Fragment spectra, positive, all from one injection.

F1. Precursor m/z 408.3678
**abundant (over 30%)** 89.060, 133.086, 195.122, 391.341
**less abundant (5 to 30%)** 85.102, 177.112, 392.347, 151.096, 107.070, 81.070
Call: Neutral losses: NH3 to 391.341. Fragment formulas: 391.341 C22H47O5+, 195.122 C8H19O5+, 151.096 C6H15O4+, 107.070 C4H11O3+, 85.102 C6H13+, 81.070 C6H9+. [M+NH4]+ of C22H46O5; a weak lead is 2-[2-[2-(2-tetradecoxyethoxy)ethoxy]ethoxy]ethanol, CCCCCCCCCCCCCCOCCOCCOCCOCCO or something close to it. Likely class: Organooxygen compounds. Eluted at 348 s.
Possible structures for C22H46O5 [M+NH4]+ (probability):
- 2-[2-[2-(2-tetradecoxyethoxy)ethoxy]ethoxy]ethanol, CCCCCCCCCCCCCCOCCOCCOCCOCCO 69%
- something else 31%

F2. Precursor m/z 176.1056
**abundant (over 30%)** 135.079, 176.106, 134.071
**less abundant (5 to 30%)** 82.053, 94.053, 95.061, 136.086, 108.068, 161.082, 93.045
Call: Low-mass fragments fit 161.082 C8H9N4+, 134.071 C7H8N3+. No formula scored well. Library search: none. Eluted at 356 s.

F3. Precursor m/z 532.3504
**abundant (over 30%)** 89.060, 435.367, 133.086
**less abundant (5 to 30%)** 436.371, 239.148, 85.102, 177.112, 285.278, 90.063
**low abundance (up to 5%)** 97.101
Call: Fragments: 435.367 C24H51O6+, 239.148 C10H23O6+, 89.060 C4H9O2+, 85.102 C6H13+. [M+NH4]+ of C24H50O9S; a weak lead is CCCCCCCCCCCCCCOCCOCCOCCOCCOCCOS(=O)(=O)O or something close to it. Eluted at 364 s.
Possible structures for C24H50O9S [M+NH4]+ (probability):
- CCCCCCCCCCCCCCOCCOCCOCCOCCOCCOS(=O)(=O)O 59%
- something else 41%

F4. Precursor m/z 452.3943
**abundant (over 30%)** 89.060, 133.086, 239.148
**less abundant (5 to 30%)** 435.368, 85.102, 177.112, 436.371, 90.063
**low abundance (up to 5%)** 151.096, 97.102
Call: Neutral losses: NH3 to 435.368. Fragments: 435.368 C24H51O6+, 239.148 C10H23O6+. [M+NH4]+ of C24H50O6; a weak lead is CCCCCCCCCCCCCCOCCOCCOCCOCCOCCO or something close to it. Likely class: Organooxygen compounds. Eluted at 347 s.
Possible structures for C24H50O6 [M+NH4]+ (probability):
- CCCCCCCCCCCCCCOCCOCCOCCOCCOCCO 54%
- something else 46%

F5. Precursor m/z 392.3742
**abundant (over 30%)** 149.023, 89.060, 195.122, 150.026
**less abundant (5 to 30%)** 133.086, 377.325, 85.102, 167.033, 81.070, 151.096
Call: Main product ions: 151.096 C6H15O4+, 85.102 C6H13+, 81.070 C6H9+. Ion formula probably C22H50NO4+. Eluted at 360 s.

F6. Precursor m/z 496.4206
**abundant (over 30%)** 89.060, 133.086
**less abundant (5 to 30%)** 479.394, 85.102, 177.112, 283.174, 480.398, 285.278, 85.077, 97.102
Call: Neutral losses: NH3 to 479.394. Peaks explained: 479.394 C26H55O7+, 283.174 C12H27O7+, 97.102 C7H13+, 85.102 C6H13+. [M+NH4]+ of C26H54O7; a weak lead is 3,6,9,12,15,18-Hexaoxadotriacontan-1-ol, CCCCCCCCCCCCCCOCCOCCOCCOCCOCCOCCO or something close to it. Likely class: Organooxygen compounds. Eluted at 365 s.
Possible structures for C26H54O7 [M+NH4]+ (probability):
- 3,6,9,12,15,18-Hexaoxadotriacontan-1-ol, CCCCCCCCCCCCCCOCCOCCOCCOCCOCCOCCO 58%
- something else 42%

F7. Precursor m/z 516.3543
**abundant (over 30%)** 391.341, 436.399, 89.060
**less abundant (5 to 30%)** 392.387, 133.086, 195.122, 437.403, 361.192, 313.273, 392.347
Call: Neutral losses: SO3 to 436.399. Ion formula probably C24H54NO8S+. The call may need more than this one scan. Eluted at 361 s.

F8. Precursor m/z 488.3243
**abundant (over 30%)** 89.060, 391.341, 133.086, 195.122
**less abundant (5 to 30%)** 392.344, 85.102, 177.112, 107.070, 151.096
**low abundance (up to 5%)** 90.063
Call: Likely CCCCCCCCCCCCCCOCCOCCOCCOCCOS(=O)(=O)O or a close isomer (C22H46O8S, [M+NH4]+). Eluted at 362 s.
Possible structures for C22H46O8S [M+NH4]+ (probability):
- CCCCCCCCCCCCCCOCCOCCOCCOCCOS(=O)(=O)O 74%
- something else 26%

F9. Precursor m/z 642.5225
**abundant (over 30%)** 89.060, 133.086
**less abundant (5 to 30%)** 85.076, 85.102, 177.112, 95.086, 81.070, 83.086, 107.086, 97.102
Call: Low-mass fragments fit 95.086 C7H11+, 89.060 C4H9O2+, 85.102 C6H13+, 85.076 C4H9N2+, 81.070 C6H9+. No formula scored well. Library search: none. Eluted at 353 s.

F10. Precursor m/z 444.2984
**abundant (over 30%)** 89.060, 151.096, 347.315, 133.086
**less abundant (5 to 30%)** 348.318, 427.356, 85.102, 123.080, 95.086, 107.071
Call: Assigned ions: 347.315 C20H43O4+, 151.096 C6H15O4+, 89.060 C4H9O2+. [M+NH4]+ of C20H42O7S; a weak lead is 2-[2-(2-tetradecoxyethoxy)ethoxy]ethyl hydrogen sulfate, CCCCCCCCCCCCCCOCCOCCOCCOS(=O)(=O)O or something close to it. Eluted at 359 s.
Possible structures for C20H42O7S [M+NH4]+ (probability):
- 2-[2-(2-tetradecoxyethoxy)ethoxy]ethyl hydrogen sulfate, CCCCCCCCCCCCCCOCCOCCOCCOS(=O)(=O)O 57%
- something else 43%

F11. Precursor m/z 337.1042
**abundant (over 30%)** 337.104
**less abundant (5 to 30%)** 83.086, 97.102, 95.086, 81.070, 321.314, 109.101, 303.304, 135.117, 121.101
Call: [M+Na]+ of C18H18O5, probably Diethylene glycol dibenzoate, O=C(OCCOCCOC(=O)c1ccccc1)c1ccccc1. This ion alone may not settle the call. Eluted at 351 s.

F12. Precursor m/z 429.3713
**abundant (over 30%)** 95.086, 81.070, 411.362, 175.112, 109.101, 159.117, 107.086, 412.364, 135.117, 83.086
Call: Neutral losses: H2O to 411.362. Formula candidates: C29H49O2+ (score 0.94, explains 79%). Assuming C29H49O2+: assigned ions: 411.362 C29H47O+, 175.112 C12H15O+, 159.117 C12H15+, 109.101 C8H13+, 95.086 C7H11+, 81.070 C6H9+. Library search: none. Eluted at 382 s.

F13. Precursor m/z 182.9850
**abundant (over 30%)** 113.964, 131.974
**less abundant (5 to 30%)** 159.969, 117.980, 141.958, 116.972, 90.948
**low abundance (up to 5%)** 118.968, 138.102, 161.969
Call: Likely inorganic or metal-containing ion. Eluted at 376 s.

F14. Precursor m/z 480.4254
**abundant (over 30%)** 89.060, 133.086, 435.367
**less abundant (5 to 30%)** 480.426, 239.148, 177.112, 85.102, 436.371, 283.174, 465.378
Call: Neutral losses: C2H7N to 435.367. Main product ions: 435.367 C24H51O6+, 239.148 C10H23O6+, 85.102 C6H13+. [M+NH4]+ of C26H54O6; a weak lead is 2-[2-[2-[2-(2-hexadecoxyethoxy)ethoxy]ethoxy]ethoxy]ethanol, CCCCCCCCCCCCCCCCOCCOCCOCCOCCOCCO or something close to it. Eluted at 364 s.
Possible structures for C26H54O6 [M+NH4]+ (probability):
- 2-[2-[2-[2-(2-hexadecoxyethoxy)ethoxy]ethoxy]ethoxy]ethanol, CCCCCCCCCCCCCCCCOCCOCCOCCOCCOCCO 57%
- something else 43%

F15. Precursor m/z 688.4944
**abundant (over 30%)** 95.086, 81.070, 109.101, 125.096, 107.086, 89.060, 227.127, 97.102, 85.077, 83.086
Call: Low-mass fragments fit 109.101 C8H13+, 107.086 C8H11+, 95.086 C7H11+, 89.060 C4H9O2+, 81.070 C6H9+. No formula scored well. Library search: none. Eluted at 350 s.

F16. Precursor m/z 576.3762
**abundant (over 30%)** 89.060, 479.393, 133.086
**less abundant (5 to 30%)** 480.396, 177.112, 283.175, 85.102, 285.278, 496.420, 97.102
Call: Assigned ions: 479.393 C26H55O7+, 283.175 C12H27O7+, 177.112 C8H17O4+, 89.060 C4H9O2+. [M+NH4]+ of C26H54O10S; a weak lead is CCCCCCCCCCCCCCOCCOCCOCCOCCOCCOCCOS(=O)(=O)O or something close to it. Likely class: Organic sulfuric acids and derivatives. Eluted at 365 s.
Possible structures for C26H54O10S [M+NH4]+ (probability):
- CCCCCCCCCCCCCCOCCOCCOCCOCCOCCOCCOS(=O)(=O)O 54%
- something else 46%

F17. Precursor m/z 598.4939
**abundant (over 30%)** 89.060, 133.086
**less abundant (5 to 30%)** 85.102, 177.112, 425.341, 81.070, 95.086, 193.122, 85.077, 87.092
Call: Low-mass fragments fit 95.086 C7H11+, 89.060 C4H9O2+, 85.102 C6H13+, 85.077 C4H9N2+, 81.070 C6H9+. No formula scored well. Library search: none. Eluted at 352 s.

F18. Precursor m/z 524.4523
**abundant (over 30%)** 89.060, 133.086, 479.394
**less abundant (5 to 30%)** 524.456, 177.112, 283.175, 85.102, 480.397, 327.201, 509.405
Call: Peaks explained: 479.394 C26H55O7+, 283.175 C12H27O7+, 85.102 C6H13+. Ion C28H62NO7+, likely [M+NH4]+ of C28H58O7; structure open. Eluted at 365 s.
Possible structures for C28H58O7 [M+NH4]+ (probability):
- CCCCCCCCCCCCCCCCOCCOCCOCCOCCOCCOCCO 50%
- something else 50%

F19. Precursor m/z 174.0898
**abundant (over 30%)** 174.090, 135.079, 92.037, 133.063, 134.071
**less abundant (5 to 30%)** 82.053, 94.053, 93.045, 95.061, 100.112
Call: Low-mass fragments fit 134.071 C7H8N3+, 95.061 C5H7N2+. No formula scored well. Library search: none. Eluted at 366 s.

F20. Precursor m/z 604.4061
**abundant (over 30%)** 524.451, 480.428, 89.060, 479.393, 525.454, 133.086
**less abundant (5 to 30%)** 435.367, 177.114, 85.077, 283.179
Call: Neutral losses: SO3 to 524.451. Ion formula probably C28H62NO10S+. The call may need more than this one scan. Eluted at 365 s.

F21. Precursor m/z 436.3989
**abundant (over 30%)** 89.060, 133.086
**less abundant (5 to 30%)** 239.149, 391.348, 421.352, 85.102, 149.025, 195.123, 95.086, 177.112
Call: Ion C24H54NO5+, likely [M+NH4]+ of C24H50O5; structure open. Eluted at 364 s.
Possible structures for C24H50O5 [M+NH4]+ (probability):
- 2-[2-[2-(2-hexadecoxyethoxy)ethoxy]ethoxy]ethanol, CCCCCCCCCCCCCCCCOCCOCCOCCOCCO 50%
- something else 50%

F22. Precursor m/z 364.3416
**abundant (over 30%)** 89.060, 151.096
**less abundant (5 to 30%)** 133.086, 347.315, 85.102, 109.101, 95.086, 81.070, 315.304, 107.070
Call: Neutral losses: NH3 to 347.315. Main product ions: 347.315 C20H43O4+, 151.096 C6H15O4+, 85.102 C6H13+. [M+NH4]+ of C20H42O4; a weak lead is 2-[2-(2-tetradecoxyethoxy)ethoxy]ethanol, CCCCCCCCCCCCCCOCCOCCOCCO or something close to it. Eluted at 358 s.
Possible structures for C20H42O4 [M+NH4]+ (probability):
- 2-[2-(2-tetradecoxyethoxy)ethoxy]ethanol, CCCCCCCCCCCCCCOCCOCCOCCO 57%
- something else 43%

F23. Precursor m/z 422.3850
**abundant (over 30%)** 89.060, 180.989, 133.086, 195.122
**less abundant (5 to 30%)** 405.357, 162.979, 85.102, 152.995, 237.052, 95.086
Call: Fragment formulas: 405.357 C23H49O5+, 195.122 C8H19O5+. [M+NH4]+ of C23H48O5; a weak lead is 2-[2-[2-(2-pentadecoxyethoxy)ethoxy]ethoxy]ethanol, CCCCCCCCCCCCCCCOCCOCCOCCOCCO or something close to it. Eluted at 354 s.
Possible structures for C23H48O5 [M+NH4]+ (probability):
- 2-[2-[2-(2-pentadecoxyethoxy)ethoxy]ethoxy]ethanol, CCCCCCCCCCCCCCCOCCOCCOCCOCCO 42%
- something else 58%

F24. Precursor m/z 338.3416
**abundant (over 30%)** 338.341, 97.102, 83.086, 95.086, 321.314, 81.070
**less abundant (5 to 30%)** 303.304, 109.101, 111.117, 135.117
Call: Neutral losses: NH3 to 321.314, H2O + NH3 to 303.304. Assigned ions: 321.314 C22H41O+, 97.102 C7H13+, 95.086 C7H11+, 83.086 C6H11+. Ion C22H44NO+, likely [M+H]+ of C22H43NO; structure open. Eluted at 373 s.

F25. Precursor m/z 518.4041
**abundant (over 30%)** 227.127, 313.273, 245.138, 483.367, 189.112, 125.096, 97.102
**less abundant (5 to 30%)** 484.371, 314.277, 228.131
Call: Neutral losses: H2O + NH3 to 483.367. Assigned ions: 483.367 C28H51O6+, 313.273 C19H37O3+, 245.138 C12H21O5+, 227.127 C12H19O4+. Ion formula probably C28H56NO7+. Eluted at 352 s.

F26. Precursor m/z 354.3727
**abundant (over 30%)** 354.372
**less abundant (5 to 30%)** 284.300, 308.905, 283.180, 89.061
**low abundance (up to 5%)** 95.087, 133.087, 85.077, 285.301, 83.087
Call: The ion is C23H48NO+. Eluted at 383 s.

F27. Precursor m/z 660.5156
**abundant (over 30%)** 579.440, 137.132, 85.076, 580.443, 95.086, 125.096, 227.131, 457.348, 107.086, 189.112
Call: Low-mass fragments fit 137.132 C10H17+, 107.086 C8H11+, 95.086 C7H11+, 85.076 C4H9N2+. No formula scored well. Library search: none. Eluted at 364 s.

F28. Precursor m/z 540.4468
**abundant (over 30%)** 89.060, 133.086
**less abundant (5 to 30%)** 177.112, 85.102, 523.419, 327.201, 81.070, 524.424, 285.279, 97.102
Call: Fragments: 523.419 C28H59O8+, 85.102 C6H13+. [M+NH4]+ of C28H58O8; a weak lead is CCCCCCCCCCCCCCOCCOCCOCCOCCOCCOCCOCCO or something close to it. Eluted at 366 s.
Possible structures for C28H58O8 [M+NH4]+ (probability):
- CCCCCCCCCCCCCCOCCOCCOCCOCCOCCOCCOCCO 51%
- something else 49%

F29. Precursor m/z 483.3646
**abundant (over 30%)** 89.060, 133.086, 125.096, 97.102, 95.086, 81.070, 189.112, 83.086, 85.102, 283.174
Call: Low-mass fragments fit 97.102 C7H13+, 95.086 C7H11+, 89.060 C4H9O2+, 83.086 C6H11+, 81.070 C6H9+. Formula candidates: C26H52NaO6+ (score 0.10, explains 80%). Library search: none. Eluted at 352 s.

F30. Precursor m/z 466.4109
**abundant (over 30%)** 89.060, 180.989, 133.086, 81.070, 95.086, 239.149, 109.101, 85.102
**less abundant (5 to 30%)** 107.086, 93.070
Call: Ion C25H56NO6+, likely [M+NH4]+ of C25H52O6; structure open. This scan alone may not settle the call. Eluted at 350 s.
Possible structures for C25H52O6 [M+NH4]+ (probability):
- CCCCCCCCCCCCOCCOCCOCC(C)OCC(C)OCC(C)O (in silico) 9%
- CCCCCCCCCCCCOCC(C)OCC(C)OCC(C)OCCOCCO 5%
- something else 86%

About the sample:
Listed for the study as a whole: Homo sapiens, environmental samples
Acquired on: Orbitrap (Q-Exactive)
Preparation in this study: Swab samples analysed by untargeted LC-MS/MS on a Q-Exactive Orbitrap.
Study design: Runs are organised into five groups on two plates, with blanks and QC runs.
Material: swab
